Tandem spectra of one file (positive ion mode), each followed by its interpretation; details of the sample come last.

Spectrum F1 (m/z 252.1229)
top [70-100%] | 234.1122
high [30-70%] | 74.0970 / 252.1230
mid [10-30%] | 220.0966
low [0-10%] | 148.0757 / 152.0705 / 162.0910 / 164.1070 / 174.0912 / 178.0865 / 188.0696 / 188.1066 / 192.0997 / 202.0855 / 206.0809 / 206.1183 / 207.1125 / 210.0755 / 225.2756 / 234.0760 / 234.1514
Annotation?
Likely formula C13H17NO4 ([M+H]+, ion C13H18NO4+). RT 95 s.
Fragment ions: 74.0970 C4H12N+ | 148.0757 C9H10NO+ | 152.0705 C8H10NO2+ | 162.0910 C10H12NO+ (loss of C3H6O3) | 164.1070 C10H14NO+ (loss of C3H4O3) | 174.0912 C11H12NO+ (loss of C2H6O3) | 178.0865 C10H12NO2+ (loss of C3H6O2) | 188.1066 C12H14NO+ (loss of CH2O2 + H2O) | 206.0809 C11H12NO3+ (loss of C2H6O) | 206.1183 C12H16NO2+ (loss of CH2O2) | 220.0966 C12H14NO3+ (loss of CH4O) | 234.1122 C13H16NO3+ (loss of H2O) | 252.1230 C13H18NO4+ (precursor)

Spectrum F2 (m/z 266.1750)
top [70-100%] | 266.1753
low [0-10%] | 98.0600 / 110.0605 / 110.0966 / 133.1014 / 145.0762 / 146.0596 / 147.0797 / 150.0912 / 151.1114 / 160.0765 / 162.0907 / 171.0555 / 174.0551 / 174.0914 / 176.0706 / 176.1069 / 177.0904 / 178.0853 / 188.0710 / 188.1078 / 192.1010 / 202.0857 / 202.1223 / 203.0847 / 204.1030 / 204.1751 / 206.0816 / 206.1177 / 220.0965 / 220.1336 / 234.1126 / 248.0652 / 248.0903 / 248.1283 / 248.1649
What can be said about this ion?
Best ion formula, uncertain: C15H24NO3+. RT 98 s.

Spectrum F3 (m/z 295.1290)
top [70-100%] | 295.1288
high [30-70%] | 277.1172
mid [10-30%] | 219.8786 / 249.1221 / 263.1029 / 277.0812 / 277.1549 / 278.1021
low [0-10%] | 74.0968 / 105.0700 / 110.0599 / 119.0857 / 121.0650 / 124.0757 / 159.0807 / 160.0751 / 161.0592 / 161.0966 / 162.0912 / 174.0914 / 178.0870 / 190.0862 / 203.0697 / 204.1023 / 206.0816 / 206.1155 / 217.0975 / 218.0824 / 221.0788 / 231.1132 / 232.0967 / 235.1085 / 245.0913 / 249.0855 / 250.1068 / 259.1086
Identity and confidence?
Likely formula C14H18N2O5 ([M+H]+, ion C14H19N2O5+). This scan alone may not settle the call. RT 96 s.
Fragment ions: 74.0968 C4H12N+ | 105.0700 C8H9+ | 110.0599 C6H8NO+ | 119.0857 C9H11+ | 121.0650 C8H9O+ | 124.0757 C7H10NO+ | 159.0807 C11H11O+ | 161.0592 C10H9O2+ | 161.0966 C11H13O+ | 162.0912 C10H12NO+ | 174.0914 C11H12NO+ | 178.0870 C10H12NO2+ | 190.0862 C11H12NO2+ | 204.1023 C12H14NO2+ (loss of C2H5NO3) | 206.0816 C11H12NO3+ (loss of C3H7NO2) | 217.0975 C12H13N2O2+ (loss of C2H6O3) | 218.0824 C12H12NO3+ (loss of C2H7NO2) | 231.1132 C13H15N2O2+ (loss of CH2O2 + H2O) | 232.0967 C13H14NO3+ (loss of CH5NO2) | 235.1085 C12H15N2O3+ (loss of C2H4O2) | 259.1086 C14H15N2O3+ (loss of 2 H2O) | 263.1029 C13H15N2O4+ (loss of CH4O) | 278.1021 C14H16NO5+ (loss of NH3) | 295.1288 C14H19N2O5+ (precursor)

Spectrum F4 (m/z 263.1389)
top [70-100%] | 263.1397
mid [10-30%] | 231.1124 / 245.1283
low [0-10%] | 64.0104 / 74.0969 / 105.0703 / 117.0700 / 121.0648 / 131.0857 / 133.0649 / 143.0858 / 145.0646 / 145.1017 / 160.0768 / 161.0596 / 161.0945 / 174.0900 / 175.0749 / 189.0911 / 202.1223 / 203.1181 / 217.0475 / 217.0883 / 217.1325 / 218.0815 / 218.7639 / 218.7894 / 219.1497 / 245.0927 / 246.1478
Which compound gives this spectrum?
Ion formula C14H19N2O3+; adduct and structure open. RT 99 s.
Fragment ions: 74.0969 C4H12N+ | 105.0703 C8H9+ | 117.0700 C9H9+ | 121.0648 C8H9O+ | 131.0857 C10H11+ | 133.0649 C9H9O+ | 143.0858 C11H11+ | 145.0646 C10H9O+ | 145.1017 C11H13+ | 160.0768 C10H10NO+ | 161.0596 C10H9O2+ | 175.0749 C11H11O2+ (loss of C3H8N2O) | 189.0911 C12H13O2+ (loss of C2H6N2O) | 202.1223 C13H16NO+ (loss of CH3NO2) | 203.1181 C12H15N2O+ (loss of C2H4O2) | 218.0815 C12H12NO3+ (loss of C2H7N) | 219.1497 C13H19N2O+ (loss of CO2) | 245.1283 C14H17N2O2+ (loss of H2O) | 263.1397 C14H19N2O3+ (precursor)

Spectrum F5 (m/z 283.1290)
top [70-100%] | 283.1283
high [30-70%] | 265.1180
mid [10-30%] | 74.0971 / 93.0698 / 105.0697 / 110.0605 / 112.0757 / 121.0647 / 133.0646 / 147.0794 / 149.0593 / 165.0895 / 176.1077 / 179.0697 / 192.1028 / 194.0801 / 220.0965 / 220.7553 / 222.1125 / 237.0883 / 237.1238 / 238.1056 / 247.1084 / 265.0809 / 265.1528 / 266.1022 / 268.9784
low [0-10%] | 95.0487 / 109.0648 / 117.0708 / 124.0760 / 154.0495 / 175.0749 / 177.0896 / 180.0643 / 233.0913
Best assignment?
Best ion formula, uncertain: C13H19N2O5+. RT 96 s.
Fragment ions: 74.0971 C4H12N+ | 93.0698 C7H9+ | 95.0487 C6H7O+ | 105.0697 C8H9+ | 109.0648 C7H9O+ | 110.0605 C6H8NO+ | 112.0757 C6H10NO+ | 117.0708 C9H9+ | 121.0647 C8H9O+ | 124.0760 C7H10NO+ | 133.0646 C9H9O+ | 149.0593 C9H9O2+ | 154.0495 C7H8NO3+ | 175.0749 C11H11O2+ | 176.1077 C11H14NO+ | 192.1028 C11H14NO2+ (loss of C2H5NO3) | 220.0965 C12H14NO3+ (loss of CH5NO2) | 222.1125 C12H16NO3+ (loss of CH3NO2) | 237.0883 C11H13N2O4+ (loss of C2H6O) | 237.1238 C12H17N2O3+ (loss of CH2O2) | 247.1084 C13H15N2O3+ (loss of 2 H2O) | 266.1022 C13H16NO5+ (loss of NH3) | 283.1283 C13H19N2O5+ (precursor)

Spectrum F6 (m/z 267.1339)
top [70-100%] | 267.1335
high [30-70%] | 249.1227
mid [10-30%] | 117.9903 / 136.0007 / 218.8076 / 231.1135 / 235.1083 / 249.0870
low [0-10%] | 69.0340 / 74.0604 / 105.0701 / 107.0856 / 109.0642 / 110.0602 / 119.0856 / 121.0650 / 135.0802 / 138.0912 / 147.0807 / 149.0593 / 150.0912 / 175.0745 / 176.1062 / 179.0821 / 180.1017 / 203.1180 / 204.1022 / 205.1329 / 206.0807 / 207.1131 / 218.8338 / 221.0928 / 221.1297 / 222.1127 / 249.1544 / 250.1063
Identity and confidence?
Best ion formula, uncertain: C13H19N2O4+. RT 94 s.
Fragment ions: 69.0340 C4H5O+ | 74.0604 C3H8NO+ | 105.0701 C8H9+ | 107.0856 C8H11+ | 109.0642 C7H9O+ | 110.0602 C6H8NO+ | 119.0856 C9H11+ | 121.0650 C8H9O+ | 135.0802 C9H11O+ | 138.0912 C8H12NO+ | 147.0807 C10H11O+ | 149.0593 C9H9O2+ | 150.0912 C9H12NO+ | 179.0821 C9H11N2O2+ (loss of C4H8O2) | 180.1017 C10H14NO2+ (loss of C3H5NO2) | 203.1180 C12H15N2O+ (loss of CH2O2 + H2O) | 204.1022 C12H14NO2+ (loss of CH5NO2) | 207.1131 C11H15N2O2+ (loss of C2H4O2) | 221.0928 C11H13N2O3+ (loss of C2H6O) | 221.1297 C12H17N2O2+ (loss of CH2O2) | 222.1127 C12H16NO3+ (loss of CH3NO) | 231.1135 C13H15N2O2+ (loss of 2 H2O) | 235.1083 C12H15N2O3+ (loss of CH4O) | 267.1335 C13H19N2O4+ (precursor)
Structure candidates for C13H18N2O4 [M+H]+, most likely first: COc1cc(OC)nc(C2CCCCC2C(=O)O)n1 10% | Atransfusarin, COC(=O)CNC(=O)c1ccc(CCC(C)O)cn1 6% | not listed 84%

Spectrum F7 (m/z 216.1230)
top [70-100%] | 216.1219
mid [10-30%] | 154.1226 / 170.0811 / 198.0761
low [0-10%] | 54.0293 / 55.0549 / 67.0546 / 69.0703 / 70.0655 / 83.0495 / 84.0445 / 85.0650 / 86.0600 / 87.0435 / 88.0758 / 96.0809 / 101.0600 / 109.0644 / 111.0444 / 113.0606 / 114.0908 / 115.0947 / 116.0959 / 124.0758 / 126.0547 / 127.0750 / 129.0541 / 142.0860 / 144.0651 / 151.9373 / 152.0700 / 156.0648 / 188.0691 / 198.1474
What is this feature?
Losses from the precursor: C2H6O to 170.0811, C6H10O4 to 70.0655. Low-mass fragments fit 154.1226 C9H16NO+, 124.0758 C7H10NO+, 111.0444 C6H7O2+, 101.0600 C5H9O2+, 96.0809 C6H10N+, 88.0758 C4H10NO+, 86.0600 C4H8NO+, 85.0650 C5H9O+, 84.0445 C4H6NO+, 83.0495 C5H7O+, 70.0655 C4H8N+, 69.0703 C5H9+, 67.0546 C5H7+, 55.0549 C4H7+. RT 99 s.

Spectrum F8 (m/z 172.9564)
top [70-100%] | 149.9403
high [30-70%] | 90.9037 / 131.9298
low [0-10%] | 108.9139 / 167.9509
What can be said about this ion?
Likely inorganic or metal-containing ion. RT 97 s.

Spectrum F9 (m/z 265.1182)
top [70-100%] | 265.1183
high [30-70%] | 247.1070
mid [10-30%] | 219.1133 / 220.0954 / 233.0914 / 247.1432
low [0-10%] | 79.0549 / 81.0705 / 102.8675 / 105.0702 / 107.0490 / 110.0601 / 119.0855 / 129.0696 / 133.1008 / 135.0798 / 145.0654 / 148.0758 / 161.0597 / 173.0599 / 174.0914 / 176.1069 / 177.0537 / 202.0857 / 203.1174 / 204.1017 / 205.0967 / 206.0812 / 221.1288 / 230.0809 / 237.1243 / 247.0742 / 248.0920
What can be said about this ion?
Ion formula C13H17N2O4+; adduct and structure open. RT 95 s.
Fragment ions: 79.0549 C6H7+ | 81.0705 C6H9+ | 105.0702 C8H9+ | 107.0490 C7H7O+ | 110.0601 C6H8NO+ | 119.0855 C9H11+ | 129.0696 C10H9+ | 133.1008 C10H13+ | 135.0798 C9H11O+ | 145.0654 C10H9O+ | 148.0758 C9H10NO+ | 161.0597 C10H9O2+ | 173.0599 C11H9O2+ (loss of C2H8N2O2) | 174.0914 C11H12NO+ (loss of C2H5NO3) | 176.1069 C11H14NO+ (loss of C2H3NO3) | 204.1017 C12H14NO2+ (loss of CH3NO2) | 206.0812 C11H12NO3+ (loss of C2H5NO) | 219.1133 C12H15N2O2+ (loss of CH2O2) | 221.1288 C12H17N2O2+ (loss of CO2) | 230.0809 C13H12NO3+ (loss of H2O + NH3) | 237.1243 C12H17N2O3+ (loss of CO) | 248.0920 C13H14NO4+ (loss of NH3) | 265.1183 C13H17N2O4+ (precursor)

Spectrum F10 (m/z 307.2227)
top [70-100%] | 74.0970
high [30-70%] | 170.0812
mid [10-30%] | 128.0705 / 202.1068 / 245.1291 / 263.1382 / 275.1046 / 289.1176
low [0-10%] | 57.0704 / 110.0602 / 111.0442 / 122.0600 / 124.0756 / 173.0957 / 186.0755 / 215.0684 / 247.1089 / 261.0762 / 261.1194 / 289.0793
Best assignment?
Low-mass fragments fit 74.0970 C4H12N+, 57.0704 C4H9+. Ranked ion formulas (unconfirmed): C14H31N2O5+ 0.08. RT 100 s.

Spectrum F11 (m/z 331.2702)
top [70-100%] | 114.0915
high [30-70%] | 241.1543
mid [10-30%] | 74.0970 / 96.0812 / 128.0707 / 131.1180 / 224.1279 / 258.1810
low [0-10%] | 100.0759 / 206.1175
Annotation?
Best ion formula, uncertain: C16H35N4O3+. This ion alone may not settle the call. RT 96 s.
Fragment ions: 74.0970 C4H12N+ | 96.0812 C6H10N+ | 100.0759 C5H10NO+ | 114.0915 C6H12NO+ | 128.0707 C6H10NO2+ | 131.1180 C6H15N2O+ | 258.1810 C12H24N3O3+ (loss of C4H11N)

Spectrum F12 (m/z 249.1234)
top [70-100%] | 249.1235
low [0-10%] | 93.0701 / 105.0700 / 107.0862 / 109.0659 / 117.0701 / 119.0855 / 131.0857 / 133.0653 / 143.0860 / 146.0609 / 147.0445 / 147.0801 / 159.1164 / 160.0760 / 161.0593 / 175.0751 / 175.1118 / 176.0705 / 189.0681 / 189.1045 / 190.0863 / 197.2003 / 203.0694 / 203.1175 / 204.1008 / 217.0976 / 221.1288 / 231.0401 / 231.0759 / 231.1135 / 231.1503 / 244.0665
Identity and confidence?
Ion formula C13H17N2O3+; adduct and structure open. This scan alone may not settle the call. RT 101 s.
Fragment ions: 93.0701 C7H9+ | 105.0700 C8H9+ | 107.0862 C8H11+ | 109.0659 C7H9O+ | 117.0701 C9H9+ | 119.0855 C9H11+ | 131.0857 C10H11+ | 133.0653 C9H9O+ | 143.0860 C11H11+ | 146.0609 C9H8NO+ | 147.0445 C9H7O2+ | 147.0801 C10H11O+ | 159.1164 C12H15+ (loss of CH2N2O3) | 160.0760 C10H10NO+ (loss of C3H7NO2) | 161.0593 C10H9O2+ (loss of C3H8N2O) | 175.0751 C11H11O2+ (loss of C2H6N2O) | 175.1118 C12H15O+ (loss of CH2N2O2) | 176.0705 C10H10NO2+ (loss of C3H7NO) | 190.0863 C11H12NO2+ (loss of C2H5NO) | 203.1175 C12H15N2O+ (loss of CH2O2) | 217.0976 C12H13N2O2+ (loss of CH4O) | 221.1288 C12H17N2O2+ (loss of CO) | 231.1135 C13H15N2O2+ (loss of H2O) | 249.1235 C13H17N2O3+ (precursor)

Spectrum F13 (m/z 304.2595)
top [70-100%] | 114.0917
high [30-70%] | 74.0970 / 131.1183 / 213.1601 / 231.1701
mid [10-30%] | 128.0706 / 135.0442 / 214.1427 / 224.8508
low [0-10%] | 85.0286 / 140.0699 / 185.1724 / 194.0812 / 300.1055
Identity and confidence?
Likely formula C15H30N2O3 ([M+NH4]+, ion C15H34N3O3+). RT 101 s.
Fragment ions: 74.0970 C4H12N+ | 85.0286 C4H5O2+ | 114.0917 C6H12NO+ | 128.0706 C6H10NO2+ | 131.1183 C6H15N2O+ | 135.0442 C8H7O2+ | 231.1701 C11H23N2O3+ (loss of C4H11N)

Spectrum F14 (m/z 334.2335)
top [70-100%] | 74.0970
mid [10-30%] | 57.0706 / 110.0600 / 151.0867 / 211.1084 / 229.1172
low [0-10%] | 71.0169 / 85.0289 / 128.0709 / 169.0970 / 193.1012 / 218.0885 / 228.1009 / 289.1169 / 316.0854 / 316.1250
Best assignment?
Low-mass fragments fit 128.0709 C6H10NO2+, 110.0600 C6H8NO+, 85.0289 C4H5O2+, 74.0970 C4H12N+, 57.0706 C4H9+. Ranked ion formulas (unconfirmed): C15H32N3O5+ 0.28. RT 95 s.

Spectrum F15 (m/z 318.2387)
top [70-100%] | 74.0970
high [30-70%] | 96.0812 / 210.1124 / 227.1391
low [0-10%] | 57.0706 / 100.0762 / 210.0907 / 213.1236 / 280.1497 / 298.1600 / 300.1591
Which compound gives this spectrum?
Likely formula C15H28N2O4 ([M+NH4]+, ion C15H32N3O4+). This scan alone may not settle the call. RT 97 s.
Fragment ions: 57.0706 C4H9+ | 74.0970 C4H12N+ | 96.0812 C6H10N+ | 100.0762 C5H10NO+

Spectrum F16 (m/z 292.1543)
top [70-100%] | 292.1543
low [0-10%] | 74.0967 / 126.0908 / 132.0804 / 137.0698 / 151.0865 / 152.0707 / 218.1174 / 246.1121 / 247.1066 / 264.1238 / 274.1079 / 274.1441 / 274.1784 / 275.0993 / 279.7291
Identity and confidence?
Likely formula C16H21NO4 ([M+H]+, ion C16H22NO4+). RT 99 s.
Fragment ions: 74.0967 C4H12N+ | 126.0908 C7H12NO+ | 132.0804 C9H10N+ | 152.0707 C8H10NO2+ | 218.1174 C13H16NO2+ (loss of C3H6O2) | 264.1238 C14H18NO4+ (loss of C2H4) | 274.1441 C16H20NO3+ (loss of H2O) | 292.1543 C16H22NO4+ (precursor)

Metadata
Source given for the study: environmental samples
Acquired on: Q Exactive
Sample: method: LC-MS/MS positive mode, Q Exactive; material: seawater dissolved organic matter (PPL extract); setting: shipboard incubation experiment; depth: 5m; time: start (T0)
Title: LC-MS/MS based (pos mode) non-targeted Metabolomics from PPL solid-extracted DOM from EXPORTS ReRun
